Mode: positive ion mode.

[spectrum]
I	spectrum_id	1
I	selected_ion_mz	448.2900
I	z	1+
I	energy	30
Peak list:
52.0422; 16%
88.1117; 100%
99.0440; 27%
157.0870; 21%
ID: Composition C22H42NO8+; not identified further. This scan alone may not settle the call. RT = 29.0 min.
Peaks:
  99.0440 C5H7O2+

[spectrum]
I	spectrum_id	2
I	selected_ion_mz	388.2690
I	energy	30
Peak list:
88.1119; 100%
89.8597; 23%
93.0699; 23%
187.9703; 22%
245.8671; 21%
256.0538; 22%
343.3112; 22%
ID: Tentative composition C20H38NO6+. This scan alone may not settle the call. The spectrum may be mixed. RT = 29.0 min.
Peaks:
  88.1119 C5H14N+
  93.0699 C7H9+

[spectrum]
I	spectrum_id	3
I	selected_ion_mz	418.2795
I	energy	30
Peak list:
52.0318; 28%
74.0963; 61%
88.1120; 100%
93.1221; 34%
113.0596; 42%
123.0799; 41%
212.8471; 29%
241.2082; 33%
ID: Tentative composition C21H40NO7+. This scan alone may not settle the call. The spectrum may be mixed. RT = 29.0 min.
Peaks:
  74.0963 C4H12N+
  88.1120 C5H14N+
  113.0596 C6H9O2+
  123.0799 C8H11O+

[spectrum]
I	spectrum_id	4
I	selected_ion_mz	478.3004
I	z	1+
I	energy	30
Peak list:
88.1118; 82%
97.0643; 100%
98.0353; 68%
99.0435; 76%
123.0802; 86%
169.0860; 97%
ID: Tentative composition C23H44NO9+. Another ion of the same compound would help confirm this. RT = 29.0 min.
Peaks:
  88.1118 C5H14N+
  97.0643 C6H9O+
  99.0435 C5H7O2+
  123.0802 C8H11O+
  169.0860 C9H13O3+

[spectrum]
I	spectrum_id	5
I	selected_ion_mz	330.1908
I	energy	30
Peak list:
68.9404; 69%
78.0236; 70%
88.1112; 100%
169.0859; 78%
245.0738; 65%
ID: Tentative composition C16H28NO6+. Much of the strong signal is not assigned to this ion. The spectrum may be mixed. RT = 29.0 min

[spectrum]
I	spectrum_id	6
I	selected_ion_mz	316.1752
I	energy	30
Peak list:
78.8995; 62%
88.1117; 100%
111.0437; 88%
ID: Tentative composition C15H26NO6+. This scan alone may not settle the call. The spectrum may be mixed. RT = 29.0 min.
Peaks:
  88.1117 C5H14N+
  111.0437 C6H7O2+

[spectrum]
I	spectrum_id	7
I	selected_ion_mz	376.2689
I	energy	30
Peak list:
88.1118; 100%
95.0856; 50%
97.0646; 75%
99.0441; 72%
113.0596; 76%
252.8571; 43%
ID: Tentative composition C19H38NO6+. The spectrum may be mixed. RT = 29.1 min.
Peaks:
  88.1118 C5H14N+
  95.0856 C7H11+
  97.0646 C6H9O+
  99.0441 C5H7O2+
  113.0596 C6H9O2+

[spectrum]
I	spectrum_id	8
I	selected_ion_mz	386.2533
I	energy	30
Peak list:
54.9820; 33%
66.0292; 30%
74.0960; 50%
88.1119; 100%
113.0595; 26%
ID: Tentative composition C20H36NO6+. This scan alone may not settle the call. The spectrum may be mixed. RT = 29.1 min.
Peaks:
  113.0595 C6H9O2+

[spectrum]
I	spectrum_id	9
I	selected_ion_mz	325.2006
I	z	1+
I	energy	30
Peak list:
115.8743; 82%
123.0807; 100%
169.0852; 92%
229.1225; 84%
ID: Composition C18H29O5+; not identified further. This scan alone may not settle the call. The spectrum may be mixed. RT = 29.1 min.
Peaks:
  123.0807 C8H11O+
  169.0852 C9H13O3+ (loss of C9H16O2)
  229.1225 C15H17O2+ (loss of C3H12O3)

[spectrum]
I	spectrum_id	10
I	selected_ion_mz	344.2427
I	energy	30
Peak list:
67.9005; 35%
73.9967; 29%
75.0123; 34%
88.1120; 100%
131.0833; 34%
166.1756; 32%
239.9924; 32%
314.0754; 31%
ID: Tentative composition C18H34NO5+. This scan alone may not settle the call. Much of the strong signal is not assigned to this ion. The spectrum may be mixed. RT = 29.1 min

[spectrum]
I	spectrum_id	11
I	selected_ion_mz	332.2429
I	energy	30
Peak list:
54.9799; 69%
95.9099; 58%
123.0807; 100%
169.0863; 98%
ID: Tentative composition C17H34NO5+. This scan alone may not settle the call. The spectrum may be mixed. RT = 29.1 min.
Peaks:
  123.0807 C8H11O+
  169.0863 C9H13O3+ (loss of C8H21NO2)

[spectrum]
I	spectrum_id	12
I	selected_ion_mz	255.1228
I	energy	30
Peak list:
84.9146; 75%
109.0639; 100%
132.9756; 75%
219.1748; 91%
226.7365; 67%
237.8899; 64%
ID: Tentative composition C13H19O5+. This scan alone may not settle the call. Much of the strong signal is not assigned to this ion. The spectrum may be mixed. RT = 29.1 min

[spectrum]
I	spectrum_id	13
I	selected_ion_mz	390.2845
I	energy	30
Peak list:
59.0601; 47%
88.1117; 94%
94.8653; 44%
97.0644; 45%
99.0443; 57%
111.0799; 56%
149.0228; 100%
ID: Tentative composition C20H40NO6+. This scan alone may not settle the call. The spectrum may be mixed. RT = 29.1 min.
Peaks:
  88.1117 C5H14N+
  97.0644 C6H9O+
  99.0443 C5H7O2+
  111.0799 C7H11O+
  149.0228 C8H5O3+

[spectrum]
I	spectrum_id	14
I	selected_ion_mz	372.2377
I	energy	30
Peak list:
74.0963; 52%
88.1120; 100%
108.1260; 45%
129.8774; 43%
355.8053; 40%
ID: Tentative composition C19H34NO6+. This scan alone may not settle the call. The spectrum may be mixed. RT = 29.1 min.
Peaks:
  74.0963 C4H12N+
  88.1120 C5H14N+

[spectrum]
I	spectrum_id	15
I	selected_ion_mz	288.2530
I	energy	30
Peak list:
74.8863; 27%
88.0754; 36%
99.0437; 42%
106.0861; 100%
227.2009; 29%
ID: Tentatively Lauryl diethanolamide, CCCCCCCCCCCC(=O)N(CCO)CCO or a related isomer (C16H33NO3, [M+H]+). The spectrum may be mixed. RT = 29.1 min.
Peaks:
  88.0754 C4H10NO+
  99.0437 C5H7O2+ (loss of C11H27NO)
  106.0861 C4H12NO2+ (loss of C12H22O)
  227.2009 C14H27O2+ (loss of C2H7NO)
Possible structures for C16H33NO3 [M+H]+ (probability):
  Lauryl diethanolamide, CCCCCCCCCCCC(=O)N(CCO)CCO: 0.32
  not listed: 0.68

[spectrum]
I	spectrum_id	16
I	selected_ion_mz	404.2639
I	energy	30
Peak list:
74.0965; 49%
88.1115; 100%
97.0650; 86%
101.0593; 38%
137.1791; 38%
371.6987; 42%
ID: Tentative composition C20H38NO7+. This scan alone may not settle the call. RT = 29.1 min.
Peaks:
  74.0965 C4H12N+
  88.1115 C5H14N+
  97.0650 C6H9O+
  101.0593 C5H9O2+

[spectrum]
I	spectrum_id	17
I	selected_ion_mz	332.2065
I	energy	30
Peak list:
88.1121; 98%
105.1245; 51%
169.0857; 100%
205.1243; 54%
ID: Tentative composition C16H30NO6+. This scan alone may not settle the call. RT = 29.1 min.
Peaks:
  88.1121 C5H14N+
  169.0857 C9H13O3+ (loss of C7H17NO3)

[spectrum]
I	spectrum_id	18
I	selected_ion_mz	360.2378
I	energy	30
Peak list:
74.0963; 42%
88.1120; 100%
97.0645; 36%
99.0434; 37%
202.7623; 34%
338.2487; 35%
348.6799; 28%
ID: Tentative composition C18H34NO6+. The spectrum may be mixed. RT = 29.1 min.
Peaks:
  74.0963 C4H12N+
  88.1120 C5H14N+
  97.0645 C6H9O+
  99.0434 C5H7O2+

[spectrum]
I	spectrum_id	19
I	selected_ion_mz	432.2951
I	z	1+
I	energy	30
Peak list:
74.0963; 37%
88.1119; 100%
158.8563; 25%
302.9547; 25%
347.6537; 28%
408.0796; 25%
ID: Low-mass fragments fit 88.1119 C5H14N+, 74.0963 C4H12N+. Tentative formulas, best first: C22H42NO7+ (score 0.24, explains 44%). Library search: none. The spectrum may be mixed. RT = 29.1 min

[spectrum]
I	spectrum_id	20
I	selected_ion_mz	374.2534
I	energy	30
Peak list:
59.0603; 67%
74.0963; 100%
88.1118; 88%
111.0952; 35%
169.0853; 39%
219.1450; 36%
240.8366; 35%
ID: Tentative composition C19H36NO6+. This scan alone may not settle the call. The spectrum may be mixed. RT = 29.1 min.
Peaks:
  74.0963 C4H12N+
  88.1118 C5H14N+
  169.0853 C9H13O3+

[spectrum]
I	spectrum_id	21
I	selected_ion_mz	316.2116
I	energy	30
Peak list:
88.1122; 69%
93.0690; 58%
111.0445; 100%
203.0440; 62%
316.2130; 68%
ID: Tentative composition C16H30NO5+. The spectrum may be mixed. RT = 29.1 min.
Peaks:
  88.1122 C5H14N+
  93.0690 C7H9+
  111.0445 C6H7O2+
  316.2130 C16H30NO5+ (precursor)

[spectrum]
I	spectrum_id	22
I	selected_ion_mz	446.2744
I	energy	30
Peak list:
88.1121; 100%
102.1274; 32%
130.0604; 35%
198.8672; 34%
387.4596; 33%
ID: Tentative composition C22H40NO8+. This scan alone may not settle the call. The spectrum may be mixed. RT = 29.1 min.
Peaks:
  88.1121 C5H14N+
  102.1274 C6H16N+

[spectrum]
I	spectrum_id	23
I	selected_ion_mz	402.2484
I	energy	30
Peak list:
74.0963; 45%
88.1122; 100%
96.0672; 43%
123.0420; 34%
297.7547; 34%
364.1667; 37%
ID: Tentative composition C20H36NO7+. This scan alone may not settle the call. Much of the strong signal is not assigned to this ion. RT = 29.1 min

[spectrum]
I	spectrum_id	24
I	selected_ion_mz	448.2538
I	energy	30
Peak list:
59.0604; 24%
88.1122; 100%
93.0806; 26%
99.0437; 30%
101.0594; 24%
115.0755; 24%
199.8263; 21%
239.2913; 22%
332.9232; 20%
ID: Low-mass fragments fit 115.0755 C6H11O2+, 101.0594 C5H9O2+, 99.0437 C5H7O2+, 88.1122 C5H14N+, 59.0604 C2H7N2+. No confident formula. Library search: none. The spectrum may be mixed. RT = 29.1 min

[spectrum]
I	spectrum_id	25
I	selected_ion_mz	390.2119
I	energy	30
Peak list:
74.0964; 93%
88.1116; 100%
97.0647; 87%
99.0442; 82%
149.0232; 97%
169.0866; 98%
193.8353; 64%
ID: Tentative composition C18H32NO8+. The spectrum may be mixed. RT = 29.1 min.
Peaks:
  97.0647 C6H9O+
  99.0442 C5H7O2+
  149.0232 C8H5O3+

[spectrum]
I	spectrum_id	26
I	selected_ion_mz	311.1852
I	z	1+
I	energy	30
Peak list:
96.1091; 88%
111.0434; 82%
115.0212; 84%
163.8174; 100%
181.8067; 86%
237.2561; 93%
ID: Tentative composition C17H27O5+. Another ion of the same compound would help confirm this. Much of the strong signal is not assigned to this ion. The spectrum may be mixed. RT = 29.1 min

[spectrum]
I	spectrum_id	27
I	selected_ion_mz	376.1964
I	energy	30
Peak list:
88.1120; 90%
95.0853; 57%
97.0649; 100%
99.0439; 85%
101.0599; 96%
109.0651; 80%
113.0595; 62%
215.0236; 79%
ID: Tentative composition C17H30NO8+. The spectrum may be mixed. RT = 29.1 min.
Peaks:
  95.0853 C7H11+
  97.0649 C6H9O+
  99.0439 C5H7O2+
  101.0599 C5H9O2+
  109.0651 C7H9O+
  113.0595 C6H9O2+

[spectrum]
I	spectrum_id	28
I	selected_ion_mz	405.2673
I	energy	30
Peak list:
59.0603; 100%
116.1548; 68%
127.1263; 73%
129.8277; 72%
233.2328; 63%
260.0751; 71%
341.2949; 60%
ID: Tentative composition C20H38NO7+. What was isolated is the M+1 isotope of that ion. RT = 29.1 min

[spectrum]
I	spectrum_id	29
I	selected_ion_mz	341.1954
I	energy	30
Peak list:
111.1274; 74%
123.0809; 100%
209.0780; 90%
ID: Tentative composition C18H29O6+. This scan alone may not settle the call. The spectrum may be mixed. RT = 29.1 min

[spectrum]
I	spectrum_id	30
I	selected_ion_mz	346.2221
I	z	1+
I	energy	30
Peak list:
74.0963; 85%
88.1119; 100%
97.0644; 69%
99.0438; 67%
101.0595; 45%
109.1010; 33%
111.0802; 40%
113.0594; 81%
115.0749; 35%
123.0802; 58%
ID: Tentative composition C17H32NO6+. This scan alone may not settle the call. RT = 29.1 min.
Peaks:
  74.0963 C4H12N+
  88.1119 C5H14N+
  97.0644 C6H9O+
  99.0438 C5H7O2+
  101.0595 C5H9O2+
  109.1010 C8H13+
  111.0802 C7H11O+
  113.0594 C6H9O2+
  115.0749 C6H11O2+
  123.0802 C8H11O+

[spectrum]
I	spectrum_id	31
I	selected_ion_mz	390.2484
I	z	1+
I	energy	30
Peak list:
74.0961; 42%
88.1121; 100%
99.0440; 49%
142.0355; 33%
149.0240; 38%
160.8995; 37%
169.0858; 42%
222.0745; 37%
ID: Tentative composition C19H36NO7+. RT = 29.1 min.
Peaks:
  74.0961 C4H12N+
  88.1121 C5H14N+
  99.0440 C5H7O2+
  169.0858 C9H13O3+

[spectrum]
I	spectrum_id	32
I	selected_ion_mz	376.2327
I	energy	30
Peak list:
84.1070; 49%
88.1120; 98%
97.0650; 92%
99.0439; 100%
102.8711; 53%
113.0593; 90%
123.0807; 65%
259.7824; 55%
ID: Tentative composition C18H34NO7+. RT = 29.1 min.
Peaks:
  88.1120 C5H14N+
  97.0650 C6H9O+
  99.0439 C5H7O2+
  113.0593 C6H9O2+
  123.0807 C8H11O+

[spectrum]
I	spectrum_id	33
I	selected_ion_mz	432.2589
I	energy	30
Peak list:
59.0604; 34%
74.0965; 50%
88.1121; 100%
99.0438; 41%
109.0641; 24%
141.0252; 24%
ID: Low-mass fragments fit 109.0641 C7H9O+, 99.0438 C5H7O2+, 88.1121 C5H14N+, 74.0965 C4H12N+, 59.0604 C2H7N2+. No confident formula. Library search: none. The spectrum may be mixed. RT = 29.1 min

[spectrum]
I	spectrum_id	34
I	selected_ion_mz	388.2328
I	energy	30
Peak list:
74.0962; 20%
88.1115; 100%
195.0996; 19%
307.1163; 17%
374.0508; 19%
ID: Tentative composition C19H34NO7+. This scan alone may not settle the call. The spectrum may be mixed. RT = 29.1 min.
Peaks:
  74.0962 C4H12N+
  88.1115 C5H14N+

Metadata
Sample origin: Caenorhabditis elegans
MS platform: Thermo Orbitrap ID-X Tribrid
Time: day 1 adult
Material: whole worms (day 1 adults)
Medium: NGM plates with OP50, 51 mM NaCl
Method: positive mode lipidomics, C18
Genotype: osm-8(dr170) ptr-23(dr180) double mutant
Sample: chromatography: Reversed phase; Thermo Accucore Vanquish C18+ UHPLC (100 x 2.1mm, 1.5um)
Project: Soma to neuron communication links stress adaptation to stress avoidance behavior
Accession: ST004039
